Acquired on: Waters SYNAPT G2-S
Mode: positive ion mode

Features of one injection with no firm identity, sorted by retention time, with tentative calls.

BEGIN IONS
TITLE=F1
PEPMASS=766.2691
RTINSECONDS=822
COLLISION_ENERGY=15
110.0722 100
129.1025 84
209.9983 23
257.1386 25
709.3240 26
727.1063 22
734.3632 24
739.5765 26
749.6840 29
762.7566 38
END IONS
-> Small ions: 129.1025 C6H13N2O+. The spectrum may be mixed.

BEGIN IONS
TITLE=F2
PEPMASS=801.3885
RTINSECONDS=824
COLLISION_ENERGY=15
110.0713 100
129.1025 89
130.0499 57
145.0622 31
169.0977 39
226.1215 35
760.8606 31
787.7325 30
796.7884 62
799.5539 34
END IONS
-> Small ions: 169.0977 C8H13N2O2+, 130.0499 C5H8NO3+, 129.1025 C6H13N2O+, 110.0713 C5H8N3+. The spectrum may be mixed.

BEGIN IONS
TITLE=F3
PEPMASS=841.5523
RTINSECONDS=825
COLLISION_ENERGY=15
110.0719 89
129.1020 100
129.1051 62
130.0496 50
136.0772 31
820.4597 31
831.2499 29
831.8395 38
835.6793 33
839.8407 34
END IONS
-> Small ions: 130.0496 C5H8NO3+. The spectrum may be mixed.
